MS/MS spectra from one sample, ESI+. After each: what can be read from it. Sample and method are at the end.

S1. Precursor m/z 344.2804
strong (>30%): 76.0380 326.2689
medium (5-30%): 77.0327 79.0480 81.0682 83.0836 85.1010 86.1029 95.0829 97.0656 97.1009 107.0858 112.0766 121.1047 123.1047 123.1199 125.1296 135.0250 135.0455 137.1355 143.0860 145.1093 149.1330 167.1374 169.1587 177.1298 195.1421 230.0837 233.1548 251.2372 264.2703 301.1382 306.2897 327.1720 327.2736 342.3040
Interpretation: Ion formula C19H38NO4+; adduct and structure open. tR 289 s.

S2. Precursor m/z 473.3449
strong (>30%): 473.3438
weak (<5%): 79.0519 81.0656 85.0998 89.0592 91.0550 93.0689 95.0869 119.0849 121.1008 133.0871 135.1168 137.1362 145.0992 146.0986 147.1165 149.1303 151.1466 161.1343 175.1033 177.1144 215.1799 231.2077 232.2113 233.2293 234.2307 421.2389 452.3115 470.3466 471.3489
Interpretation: Tentatively Hexaethylene glycol monododecyl ether, CCCCCCCCCCCCOCCOCCOCCOCCOCCOCCO or a related isomer (C24H50O7, [M+Na]+). Class: Organooxygen compounds. This ion alone may not settle the call. tR 291 s.
Peaks: 473.3438 C24H50NaO7+ precursor | 215.1799 C16H23+ | 147.1165 C11H15+ | 135.1168 C10H15+ | 121.1008 C9H13+ | 119.0849 C9H11+ | 93.0689 C7H9+ | 91.0550 C7H7+

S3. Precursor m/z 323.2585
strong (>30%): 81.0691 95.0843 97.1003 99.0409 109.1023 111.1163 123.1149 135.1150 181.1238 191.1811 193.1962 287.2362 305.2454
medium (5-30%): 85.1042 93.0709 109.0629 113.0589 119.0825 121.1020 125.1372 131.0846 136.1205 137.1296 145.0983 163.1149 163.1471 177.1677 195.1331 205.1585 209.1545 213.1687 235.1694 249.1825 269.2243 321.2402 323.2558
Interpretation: Ion formula C20H35O3+; adduct and structure open. This scan alone may not settle the call. tR 295 s.

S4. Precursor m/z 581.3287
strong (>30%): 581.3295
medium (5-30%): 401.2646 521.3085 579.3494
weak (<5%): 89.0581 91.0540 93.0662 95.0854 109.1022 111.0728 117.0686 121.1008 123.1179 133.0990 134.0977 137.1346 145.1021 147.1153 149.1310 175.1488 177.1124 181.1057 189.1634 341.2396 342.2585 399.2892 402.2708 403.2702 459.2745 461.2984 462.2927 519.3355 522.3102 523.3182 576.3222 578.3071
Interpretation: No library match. Formula: undetermined. Losses from the precursor: C2H4O2 to 521.3085, C6H12O6 to 401.2646. Low-mass fragments fit 121.1008 C9H13+, 95.0854 C7H11+, 91.0540 C7H7+. tR 297 s.

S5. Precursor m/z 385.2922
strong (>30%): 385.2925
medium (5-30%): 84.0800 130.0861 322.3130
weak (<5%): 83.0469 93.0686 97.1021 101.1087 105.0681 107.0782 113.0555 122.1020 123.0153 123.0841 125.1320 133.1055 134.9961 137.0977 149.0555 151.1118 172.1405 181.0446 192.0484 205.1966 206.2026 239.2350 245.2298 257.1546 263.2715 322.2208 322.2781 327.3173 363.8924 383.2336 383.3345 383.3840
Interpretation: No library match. Formula: undetermined. Losses from the precursor: C6H10O4 to 239.2350. Low-mass fragments fit 151.1118 C10H15O+, 125.1320 C9H17+, 97.1021 C7H13+, 84.0800 C5H10N+. Often a marker: 84.0800 (lysine or pipecolate immonium); isomers are possible. tR 299 s.

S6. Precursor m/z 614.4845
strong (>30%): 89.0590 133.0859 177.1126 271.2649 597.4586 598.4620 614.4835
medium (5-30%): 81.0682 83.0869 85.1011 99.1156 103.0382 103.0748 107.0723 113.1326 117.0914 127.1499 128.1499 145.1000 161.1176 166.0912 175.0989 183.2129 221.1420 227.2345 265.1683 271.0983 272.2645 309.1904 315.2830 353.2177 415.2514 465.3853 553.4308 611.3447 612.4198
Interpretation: Tentatively CCCCCCCCCCCCCOCCOCCOCCOCCOCCOCCOCCOCCOCCO or a related isomer (C31H64O10, [M+NH4]+). Class: Organooxygen compounds. tR 304 s.
Peaks: 614.4835 C31H68NO10+ precursor | 597.4586 C31H65O10+ (NH3 lost) | 553.4308 C29H61O9+ (C2H7NO lost) | 415.2514 C18H39O10+ | 309.1904 C14H29O7+ | 265.1683 C15H23NO3+• | 221.1420 C13H19NO2+• | 177.1126 C8H17O4+ | 161.1176 C8H17O3+ | 133.0859 C6H13O3+ | 117.0914 C6H13O2+ | 113.1326 C8H17+ | 103.0748 C5H11O2+ | 103.0382 C4H7O3+ | 89.0590 C4H9O2+ | 85.1011 C6H13+
Structure candidates for C31H64O10 [M+NH4]+, most likely first: CCCCCCCCCCCCCOCCOCCOCCOCCOCCOCCOCCOCCOCCO, p=37% | CC(C)CCCCCCCCCCOCCOCCOCCOCCOCCOCCOCCOCCOCCO, p=6% | CCCCCCCCCCC(C)COCCOCCOCCOCCOCCOCCOCCOCCOCCO, p=4% | none of these, p=53%

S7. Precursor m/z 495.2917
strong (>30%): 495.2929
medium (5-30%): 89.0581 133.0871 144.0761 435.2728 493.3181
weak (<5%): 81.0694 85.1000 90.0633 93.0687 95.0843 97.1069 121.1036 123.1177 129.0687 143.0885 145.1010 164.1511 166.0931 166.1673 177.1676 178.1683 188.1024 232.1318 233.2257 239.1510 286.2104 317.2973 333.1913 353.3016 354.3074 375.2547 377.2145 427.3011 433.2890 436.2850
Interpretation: Best ion formula, uncertain: C25H44NaO8+. This scan alone may not settle the call. tR 307 s.

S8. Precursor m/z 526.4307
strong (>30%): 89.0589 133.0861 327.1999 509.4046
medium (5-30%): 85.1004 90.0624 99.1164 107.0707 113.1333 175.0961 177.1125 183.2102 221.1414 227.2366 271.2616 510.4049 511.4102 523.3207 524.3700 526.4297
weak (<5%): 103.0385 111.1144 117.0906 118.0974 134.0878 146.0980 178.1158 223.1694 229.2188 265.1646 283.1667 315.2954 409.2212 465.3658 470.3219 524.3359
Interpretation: Ion C27H60NO8+, likely [M+NH4]+ of C27H56O8; structure open. Class: Organooxygen compounds. This scan alone may not settle the call. tR 308 s.
Peaks: 526.4297 C27H60NO8+ precursor | 509.4046 C27H57O8+ (NH3 lost) | 327.1999 C14H31O8+ | 271.2616 C17H35O2+ | 265.1646 C12H25O6+ | 227.2366 C15H31O+ | 183.2102 C13H27+ | 175.0961 C8H15O4+ | 117.0906 C6H13O2+ | 113.1333 C8H17+ | 107.0707 C4H11O3+ | 99.1164 C7H15+ | 85.1004 C6H13+
Structure candidates for C27H56O8 [M+NH4]+, most likely first: CCCCCCCCCCCCCOCCOCCOCCOCCOCCOCCOCCO, p=21% | CC(C)CCCCCCCCCCOCCOCCOCCOCCOCCOCCOCCO, p=13% | none of these, p=66%

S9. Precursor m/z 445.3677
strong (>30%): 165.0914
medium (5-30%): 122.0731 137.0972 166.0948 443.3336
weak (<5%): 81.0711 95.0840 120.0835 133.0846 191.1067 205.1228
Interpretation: Ion C29H49O3+, likely [M+H]+ of C29H48O3; structure open. Class: Prenol lipids. tR 311 s.
Peaks: 165.0914 C10H13O2+
Structure candidates for C29H48O3 [M+H]+, most likely first: Cc1c(C)c2c(c(C)c1O)CCC(C)(CCCC(C)CCCC(C)CCCC(C)C=O)O2 (in silico), p=8% | Cc1c(C)c2c(c(C)c1O)CC(=O)C(C)(CCCC(C)CCCC(C)CCCC(C)C)O2, p=4% | Cc1c(C)c2c(c(C)c1O)CCC(C)(CCCC(C)CCCC(C)CCCC1(C)CO1)O2 (in silico), p=4% | none of these, p=84%

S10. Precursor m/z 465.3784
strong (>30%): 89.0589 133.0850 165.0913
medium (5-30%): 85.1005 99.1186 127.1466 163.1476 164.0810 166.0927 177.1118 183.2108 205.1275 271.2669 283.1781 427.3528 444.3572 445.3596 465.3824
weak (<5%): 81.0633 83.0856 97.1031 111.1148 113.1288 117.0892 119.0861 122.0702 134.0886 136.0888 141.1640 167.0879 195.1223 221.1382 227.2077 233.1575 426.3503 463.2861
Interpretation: Ion C25H53O7+, likely [M+H]+ of C25H52O7; structure open. tR 312 s.
Peaks: 465.3824 C25H53O7+ precursor | 195.1223 C8H19O5+ | 183.2108 C13H27+ | 165.0913 C10H13O2+ | 163.1476 C12H19+ | 85.1005 C6H13+ | 83.0856 C6H11+
Structure candidates for C25H52O7 [M+H]+, most likely first: CCCCCCCCCCCCCOCCOCCOCCOCCOCCOCCO, p=49% | CC(C)CCCCCCCCCCOCCOCCOCCOCCOCCOCCO, p=4% | none of these, p=47%

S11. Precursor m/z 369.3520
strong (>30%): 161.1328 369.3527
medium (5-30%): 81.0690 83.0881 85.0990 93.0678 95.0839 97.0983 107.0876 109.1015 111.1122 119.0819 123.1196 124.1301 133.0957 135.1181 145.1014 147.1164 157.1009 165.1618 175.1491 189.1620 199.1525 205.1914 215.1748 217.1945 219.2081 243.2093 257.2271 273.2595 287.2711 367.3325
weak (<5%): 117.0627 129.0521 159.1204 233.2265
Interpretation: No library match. Formula: undetermined. Low-mass fragments fit 161.1328 C12H17+, 157.1009 C12H13+, 147.1164 C11H15+, 145.1014 C11H13+, 109.1015 C8H13+, 81.0690 C6H9+. tR 316 s.

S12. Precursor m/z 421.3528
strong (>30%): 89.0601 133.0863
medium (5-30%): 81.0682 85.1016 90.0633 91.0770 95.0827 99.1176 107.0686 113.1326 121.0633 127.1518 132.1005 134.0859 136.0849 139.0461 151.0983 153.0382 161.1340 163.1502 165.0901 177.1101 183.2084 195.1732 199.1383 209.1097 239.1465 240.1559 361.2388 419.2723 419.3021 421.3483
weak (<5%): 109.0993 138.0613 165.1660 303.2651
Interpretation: Ion C23H49O6+, likely [M+H]+ of C23H48O6; structure open. Class: Organooxygen compounds. This scan alone may not settle the call. tR 317 s.
Peaks: 421.3483 C23H49O6+ precursor | 195.1732 C13H23O+ | 165.0901 C10H13O2+ | 113.1326 C8H17+ | 99.1176 C7H15+ | 85.1016 C6H13+
Structure candidates for C23H48O6 [M+H]+, most likely first: 2-[2-[2-[2-(2-tridecoxyethoxy)ethoxy]ethoxy]ethoxy]ethanol, CCCCCCCCCCCCCOCCOCCOCCOCCOCCO, p=41% | CC(C)CC(C)CC(C)CC(C)COCCOCCOCCOCCOCCO, p=3% | CC(C)CC(C)CCCC(C)CCOCCOCCOCCOCCOCCO, p=3% | none of these, p=53%

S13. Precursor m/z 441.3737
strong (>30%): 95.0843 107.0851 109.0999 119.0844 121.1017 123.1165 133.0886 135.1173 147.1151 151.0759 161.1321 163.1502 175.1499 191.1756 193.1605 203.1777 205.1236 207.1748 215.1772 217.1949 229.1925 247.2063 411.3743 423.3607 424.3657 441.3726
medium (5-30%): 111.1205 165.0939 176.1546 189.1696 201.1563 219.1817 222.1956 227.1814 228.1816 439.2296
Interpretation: Ion formula C30H49O2+; adduct and structure open. tR 323 s.

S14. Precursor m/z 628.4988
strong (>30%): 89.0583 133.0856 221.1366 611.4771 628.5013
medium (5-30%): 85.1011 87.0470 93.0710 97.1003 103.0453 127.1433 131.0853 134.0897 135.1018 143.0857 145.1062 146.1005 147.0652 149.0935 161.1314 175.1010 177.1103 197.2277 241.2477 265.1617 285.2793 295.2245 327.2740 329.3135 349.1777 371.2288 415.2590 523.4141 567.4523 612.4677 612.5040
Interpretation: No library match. Formula: undetermined. Low-mass fragments fit 143.0857 C11H11+, 135.1018 C6H15O3+, 131.0853 C10H11+, 97.1003 C7H13+, 85.1011 C6H13+. tR 325 s.

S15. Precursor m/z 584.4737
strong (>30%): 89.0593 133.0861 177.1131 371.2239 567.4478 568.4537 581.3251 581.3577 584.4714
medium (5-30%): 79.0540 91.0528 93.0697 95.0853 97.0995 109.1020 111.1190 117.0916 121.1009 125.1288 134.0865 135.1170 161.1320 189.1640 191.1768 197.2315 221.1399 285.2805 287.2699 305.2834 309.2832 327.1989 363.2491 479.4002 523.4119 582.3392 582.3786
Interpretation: Best ion formula, uncertain: C30H66NO9+. tR 327 s.

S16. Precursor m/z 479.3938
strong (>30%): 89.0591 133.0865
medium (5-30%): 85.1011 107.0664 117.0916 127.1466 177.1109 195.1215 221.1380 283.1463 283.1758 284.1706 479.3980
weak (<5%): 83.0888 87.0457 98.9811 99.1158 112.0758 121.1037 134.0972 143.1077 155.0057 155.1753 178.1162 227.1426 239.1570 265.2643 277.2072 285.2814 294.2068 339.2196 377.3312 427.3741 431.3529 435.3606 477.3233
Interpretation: Tentatively 3,6,9,12,15,18-Hexaoxadotriacontan-1-ol, CCCCCCCCCCCCCCOCCOCCOCCOCCOCCOCCO or a related isomer (C26H54O7, [M+H]+). Class: Organooxygen compounds. tR 334 s.
Peaks: 479.3980 C26H55O7+ precursor | 283.1758 C12H27O7+ | 195.1215 C8H19O5+ | 117.0916 C6H13O2+ | 85.1011 C6H13+
Structure candidates for C26H54O7 [M+H]+, most likely first: 3,6,9,12,15,18-Hexaoxadotriacontan-1-ol, CCCCCCCCCCCCCCOCCOCCOCCOCCOCCOCCO, p=53% | none of these, p=47%

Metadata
Source: Homo sapiens
Acquired on: maXis
Extract: 90% ethanol
Material: feces (swab extract)
Method: RP C18 LC-MS/MS positive, maXis qTOF
Title: AMG 500 antibiotics 09222016
